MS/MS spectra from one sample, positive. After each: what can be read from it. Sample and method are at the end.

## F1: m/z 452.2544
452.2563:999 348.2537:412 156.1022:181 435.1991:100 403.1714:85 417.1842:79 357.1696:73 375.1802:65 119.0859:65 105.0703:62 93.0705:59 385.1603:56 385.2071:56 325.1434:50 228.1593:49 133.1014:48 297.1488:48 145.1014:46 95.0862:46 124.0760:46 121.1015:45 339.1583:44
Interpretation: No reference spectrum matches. Tentative formulas, best first: C26H34N3O4+ (score 0.45, explains 66%). Small ions: 156.1022 C8H14NO2+, 124.0760 C7H10NO+, 121.1015 C9H13+, 119.0859 C9H11+, 105.0703 C8H9+, 95.0862 C7H11+, 93.0705 C7H9+. Retention 8.8 min.

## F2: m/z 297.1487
283.1329:999 265.1217:439 297.1487:427[C19H21O3+ (precursor)] 159.1170:182[C12H15+] 205.1226:179[C13H17O2+ (loss of C6H4O)] 187.1117:149[C13H15O+] 107.0860:147[C8H11+] 145.1012:145 81.0705:138[C6H9+] 83.0497:136[C5H7O+] 121.1018:132[C9H13+] 95.0861:125[C7H11+] 219.1378:121 119.0858:120[C9H11+] 109.1014:119[C8H13+] 191.1071:116[C12H15O2+] 279.1960:107 111.0447:106[C6H7O2+] 93.0705:101[C7H9+] 133.1010:99 233.1173:95[C14H17O3+ (loss of C5H4)] 149.0961:94[C10H13O+]
Interpretation: Tentative composition C19H21O3+. (p = 0.83). Retention 9.6 min.

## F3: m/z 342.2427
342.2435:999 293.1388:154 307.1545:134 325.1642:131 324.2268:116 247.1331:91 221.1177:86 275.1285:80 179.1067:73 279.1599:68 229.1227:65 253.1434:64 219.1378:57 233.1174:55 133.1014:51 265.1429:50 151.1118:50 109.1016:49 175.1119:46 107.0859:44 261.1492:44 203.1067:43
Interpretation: Tentative composition C22H32NO2+. Retention 7.6 min.

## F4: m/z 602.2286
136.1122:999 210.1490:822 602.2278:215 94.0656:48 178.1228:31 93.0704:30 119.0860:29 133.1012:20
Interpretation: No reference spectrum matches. Tentative formulas, best first: C23H40NO17+ (score 0.89, explains 100%). If C23H40NO17+: fragments: 210.1490 C12H20NO2+, 136.1122 C9H14N+, 94.0656 C6H8N+. Retention 8.2 min.

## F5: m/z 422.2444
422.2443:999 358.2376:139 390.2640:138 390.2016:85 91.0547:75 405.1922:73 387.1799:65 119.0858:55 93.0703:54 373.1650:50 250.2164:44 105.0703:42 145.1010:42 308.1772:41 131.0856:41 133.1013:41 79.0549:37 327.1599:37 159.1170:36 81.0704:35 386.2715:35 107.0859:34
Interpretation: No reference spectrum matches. Formula: undetermined. Small ions: 159.1170 C12H15+, 131.0856 C10H11+, 119.0858 C9H11+, 107.0859 C8H11+, 105.0703 C8H9+, 93.0703 C7H9+, 91.0547 C7H7+, 81.0704 C6H9+, 79.0549 C6H7+. Commonly read as 91.0547 (benzyl or tropylium), though other structures fit. Retention 7.8 min.

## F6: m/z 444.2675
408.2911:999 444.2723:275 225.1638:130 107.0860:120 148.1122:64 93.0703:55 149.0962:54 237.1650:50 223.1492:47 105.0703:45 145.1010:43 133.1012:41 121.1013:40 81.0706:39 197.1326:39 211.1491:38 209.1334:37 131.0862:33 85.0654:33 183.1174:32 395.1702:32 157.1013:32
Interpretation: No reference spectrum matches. Formula: undetermined. Small ions: 149.0962 C10H13O+, 148.1122 C10H14N+, 107.0860 C8H11+, 93.0703 C7H9+. Retention 8.8 min.

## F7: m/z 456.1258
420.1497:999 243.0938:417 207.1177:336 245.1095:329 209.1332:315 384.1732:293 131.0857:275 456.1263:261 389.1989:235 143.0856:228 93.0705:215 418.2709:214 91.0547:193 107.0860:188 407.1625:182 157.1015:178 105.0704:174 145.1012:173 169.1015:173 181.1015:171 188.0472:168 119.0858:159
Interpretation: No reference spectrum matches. Formula: undetermined. Neutral losses: HCl to 420.1497. Small ions: 169.1015 C13H13+, 157.1015 C12H13+, 143.0856 C11H11+, 131.0857 C10H11+, 119.0858 C9H11+, 107.0860 C8H11+, 105.0704 C8H9+, 93.0705 C7H9+, 91.0547 C7H7+. Commonly read as 91.0547 (benzyl or tropylium), though other structures fit. Retention 8.9 min.

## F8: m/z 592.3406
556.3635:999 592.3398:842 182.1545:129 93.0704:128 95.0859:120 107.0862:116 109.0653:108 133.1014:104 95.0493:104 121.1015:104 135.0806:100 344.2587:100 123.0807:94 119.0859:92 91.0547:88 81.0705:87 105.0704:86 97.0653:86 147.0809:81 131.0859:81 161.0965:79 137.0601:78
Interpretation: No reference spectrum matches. Formula: undetermined. Small ions: 135.0806 C9H11O+, 131.0859 C10H11+, 123.0807 C8H11O+, 121.1015 C9H13+, 119.0859 C9H11+, 109.0653 C7H9O+, 107.0862 C8H11+, 105.0704 C8H9+, 97.0653 C6H9O+, 95.0859 C7H11+, 95.0493 C6H7O+, 93.0704 C7H9+, 91.0547 C7H7+, 81.0705 C6H9+. Retention 9.6 min.

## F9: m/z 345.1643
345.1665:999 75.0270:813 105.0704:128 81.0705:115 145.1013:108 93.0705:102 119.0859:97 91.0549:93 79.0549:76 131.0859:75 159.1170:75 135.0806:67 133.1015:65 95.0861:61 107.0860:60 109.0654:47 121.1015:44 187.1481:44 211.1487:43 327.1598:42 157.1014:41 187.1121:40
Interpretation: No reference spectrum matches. Formula: undetermined. Small ions: 159.1170 C12H15+, 157.1014 C12H13+, 135.0806 C9H11O+, 131.0859 C10H11+, 121.1015 C9H13+, 119.0859 C9H11+, 109.0654 C7H9O+, 107.0860 C8H11+, 105.0704 C8H9+, 95.0861 C7H11+, 93.0705 C7H9+, 91.0549 C7H7+, 81.0705 C6H9+, 79.0549 C6H7+. Retention 7.4 min.

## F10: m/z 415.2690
109.1016:999[C8H13+] 107.0860:888[C8H11+] 133.1014:887 93.0705:759[C7H9+] 151.1118:755[C10H15O+] 329.2114:743[C21H29O3+ (loss of CH10O4)] 347.2219:684[C21H31O4+ (loss of CH8O3)] 161.0964:649[C11H13O+] 119.0858:644[C9H11+] 81.0706:623[C6H9+] 145.1014:607 135.0804:585[C9H11O+] 147.1172:553[C11H15+] 105.0704:553[C8H9+] 179.1071:542[C11H15O2+] 95.0861:534[C7H11+] 159.1174:517[C12H15+] 149.0963:506[C10H13O+] 366.1622:502 95.0497:496[C6H7O+] 123.0806:477[C8H11O+] 131.0857:475[C10H11+]
Interpretation: Tentative composition C22H39O7+. (p = 0.79). Retention 8.3 min.

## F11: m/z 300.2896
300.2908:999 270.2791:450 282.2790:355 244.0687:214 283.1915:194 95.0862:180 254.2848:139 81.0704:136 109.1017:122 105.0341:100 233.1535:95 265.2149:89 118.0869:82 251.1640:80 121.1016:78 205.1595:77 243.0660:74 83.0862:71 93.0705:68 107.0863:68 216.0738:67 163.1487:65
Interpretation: The ion is C18H38NO2+. Retention 10.1 min.

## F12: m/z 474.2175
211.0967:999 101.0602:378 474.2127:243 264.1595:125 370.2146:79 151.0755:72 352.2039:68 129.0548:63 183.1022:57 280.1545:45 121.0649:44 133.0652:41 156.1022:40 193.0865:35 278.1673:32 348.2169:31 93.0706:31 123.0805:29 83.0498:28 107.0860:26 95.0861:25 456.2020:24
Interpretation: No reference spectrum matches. Formula: undetermined. Small ions: 129.0548 C6H9O3+, 101.0602 C5H9O2+. Retention 9.1 min.

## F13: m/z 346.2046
346.2047:999[C17H32NO4S+ (precursor)] 176.0741:786[C7H14NO2S+] 128.0708:464[C6H10NO2+] 110.0605:386[C6H8NO+] 194.0848:362[C7H16NO3S+] 328.1933:349 158.0635:238[C7H12NOS+] 159.0475:211[C7H11O2S+] 93.0704:169[C7H9+] 301.1547:165 329.1771:159 225.0445:133 75.0270:126[C3H7S+] 298.2014:115 107.0859:100[C8H11+] 193.0181:97 111.0444:95[C6H7O2+] 117.0107:94 89.0159:92 157.1226:88[C9H17O2+] 189.0679:83 79.0548:80[C6H7+]
Interpretation: Tentative composition C17H32NO4S+. (p = 0.87). Retention 7.5 min.

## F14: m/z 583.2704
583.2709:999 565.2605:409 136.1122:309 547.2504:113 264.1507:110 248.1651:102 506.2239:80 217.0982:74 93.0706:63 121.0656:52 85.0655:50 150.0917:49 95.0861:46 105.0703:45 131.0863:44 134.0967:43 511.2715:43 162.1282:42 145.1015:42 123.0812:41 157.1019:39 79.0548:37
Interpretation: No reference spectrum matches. Tentative formulas, best first: C37H35N4O3+ (score 0.44, explains 100%). Neutral losses: 2 H2O to 547.2504. Small ions: 162.1282 C11H16N+, 157.1019 C12H13+, 150.0917 C9H12NO+, 136.1122 C9H14N+, 134.0967 C9H12N+, 131.0863 C10H11+, 123.0812 C8H11O+, 121.0656 C8H9O+, 105.0703 C8H9+, 95.0861 C7H11+, 93.0706 C7H9+, 85.0655 C5H9O+, 79.0548 C6H7+. Retention 7.5 min.

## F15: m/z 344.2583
344.2589:999[C22H34NO2+ (precursor)] 229.1826:141[C16H23N+•] 214.1590:114[C15H20N+] 314.2298:31 231.1800:27 237.1800:14 230.1898:12 105.0690:12 314.7314:11 91.0535:10 313.2403:10 131.0857:10[C10H11+] 305.2244:8 256.2052:8 335.2351:7 304.2348:7 123.0680:7 145.1012:7 117.0701:7[C9H9+] 79.0536:7[C6H7+] 260.1646:7[C16H22NO2+ (loss of C6H12)] 201.1512:6
Interpretation: C22H34NO2+; most likely C22H33NO2 as [M+H]+. No structure assigned. This scan alone may not settle the call. (p = 0.79). Retention 7.5 min.

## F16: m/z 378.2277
361.1645:999 343.1537:551 343.1917:459[C21H27O4+ (loss of H2O + NH3)] 95.0497:449[C6H7O+] 165.0912:440[C10H13O2+] 329.1386:438 361.2021:405[C21H29O5+ (loss of NH3)] 315.1598:381[C19H23O4+ (loss of C2H9NO)] 283.1332:376[C18H19O3+ (loss of C3H13NO2)] 301.1436:373[C18H21O4+ (loss of C3H11NO)] 342.2444:347 378.2301:320[C21H32NO5+ (precursor)] 107.0861:318[C8H11+] 255.1386:308 119.0858:306[C9H11+] 163.1121:290[C11H15O+] 329.1758:286[C20H25O4+ (loss of CH7NO)] 121.1018:283[C9H13+] 346.1686:278 95.0860:269[C7H11+] 93.0703:265[C7H9+] 133.1014:256
Interpretation: C21H32NO5+; most likely C21H28O5 as [M+NH4]+. No structure assigned. (p = 0.92). Retention 8.2 min.

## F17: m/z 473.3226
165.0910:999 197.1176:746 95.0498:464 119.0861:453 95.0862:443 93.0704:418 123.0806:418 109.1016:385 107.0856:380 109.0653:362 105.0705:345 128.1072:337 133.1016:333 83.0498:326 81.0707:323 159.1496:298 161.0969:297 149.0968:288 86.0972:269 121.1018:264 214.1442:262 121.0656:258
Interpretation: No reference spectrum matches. Formula: undetermined. Small ions: 159.1496 C8H19N2O+, 149.0968 C10H13O+, 128.1072 C7H14NO+, 123.0806 C8H11O+, 121.1018 C9H13+, 121.0656 C8H9O+, 119.0861 C9H11+, 109.1016 C8H13+, 109.0653 C7H9O+, 107.0856 C8H11+, 105.0705 C8H9+, 95.0862 C7H11+, 95.0498 C6H7O+, 93.0704 C7H9+, 86.0972 C5H12N+, 83.0498 C5H7O+, 81.0707 C6H9+. Commonly read as 86.0972 (leucine or isoleucine immonium), though other structures fit. Retention 8.5 min.

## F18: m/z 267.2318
217.1952:999[C16H25+ (loss of CH6O2)] 81.0705:954[C6H9+] 95.0861:948[C7H11+] 133.1013:722 235.1329:654 235.2056:607[C16H27O+ (loss of CH4O)] 147.1169:594 161.1326:573 119.0858:562[C9H11+] 121.1015:477[C9H13+] 109.1015:474[C8H13+] 207.1381:437 83.0861:435[C6H11+] 97.1017:393[C7H13+] 93.0704:373[C7H9+] 235.1531:369 107.0860:366[C8H11+] 189.1276:347 135.1169:336[C10H15+] 105.0703:330[C8H9+] 91.0548:325[C7H7+] 175.1118:267
Interpretation: A weak lead: FA 16:1;O methyl ester, C17H32O3, [M+H-H2O]+. (p = 0.52). Retention 9.1 min.

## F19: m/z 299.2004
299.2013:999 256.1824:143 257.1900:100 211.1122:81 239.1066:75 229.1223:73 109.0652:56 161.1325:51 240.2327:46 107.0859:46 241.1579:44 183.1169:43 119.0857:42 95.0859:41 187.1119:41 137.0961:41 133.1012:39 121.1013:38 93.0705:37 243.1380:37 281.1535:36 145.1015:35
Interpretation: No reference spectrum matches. Formula: undetermined. Neutral losses: C2H2O to 257.1900, C4H8 to 243.1380. Small ions: 121.1013 C9H13+, 119.0857 C9H11+, 109.0652 C7H9O+, 107.0859 C8H11+, 95.0859 C7H11+, 93.0705 C7H9+. Retention 8.6 min.

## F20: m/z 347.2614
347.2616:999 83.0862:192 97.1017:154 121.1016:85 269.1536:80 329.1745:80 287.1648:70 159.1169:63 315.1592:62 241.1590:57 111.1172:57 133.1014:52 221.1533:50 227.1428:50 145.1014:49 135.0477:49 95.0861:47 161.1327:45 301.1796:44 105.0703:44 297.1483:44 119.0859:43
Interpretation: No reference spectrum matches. Tentative formulas, best first: C19H39O3S+ (score 0.10, explains 57%). Small ions: 121.1016 C9H13+, 119.0859 C9H11+, 111.1172 C8H15+, 105.0703 C8H9+, 97.1017 C7H13+, 95.0861 C7H11+, 83.0862 C6H11+. Retention 8.6 min.

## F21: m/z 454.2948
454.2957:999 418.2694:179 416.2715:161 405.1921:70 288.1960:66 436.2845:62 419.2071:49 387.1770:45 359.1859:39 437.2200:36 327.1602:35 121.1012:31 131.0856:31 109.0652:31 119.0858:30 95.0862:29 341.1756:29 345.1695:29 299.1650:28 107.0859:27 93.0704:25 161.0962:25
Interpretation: Tentative composition C28H40NO4+. Retention 8.9 min.

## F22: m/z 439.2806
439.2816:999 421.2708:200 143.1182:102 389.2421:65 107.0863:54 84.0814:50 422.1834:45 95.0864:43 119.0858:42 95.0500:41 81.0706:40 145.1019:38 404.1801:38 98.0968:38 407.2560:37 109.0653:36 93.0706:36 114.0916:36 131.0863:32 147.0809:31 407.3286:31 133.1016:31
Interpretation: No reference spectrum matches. Formula: undetermined. Neutral losses: H2O to 421.2708, CH4O to 407.2560. Small ions: 143.1182 C7H15N2O+, 131.0863 C10H11+, 119.0858 C9H11+, 114.0916 C6H12NO+, 109.0653 C7H9O+, 107.0863 C8H11+, 98.0968 C6H12N+, 95.0864 C7H11+, 95.0500 C6H7O+, 93.0706 C7H9+, 84.0814 C5H10N+, 81.0706 C6H9+. Commonly read as 84.0814 (lysine or pipecolate immonium), though other structures fit. Retention 7.3 min.

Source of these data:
Source given for the study: environmental samples
MS platform: Q Exactive
Setting: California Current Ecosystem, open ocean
Extract: solid-phase extraction, PPL cartridge
Material: seawater dissolved organic matter
Project: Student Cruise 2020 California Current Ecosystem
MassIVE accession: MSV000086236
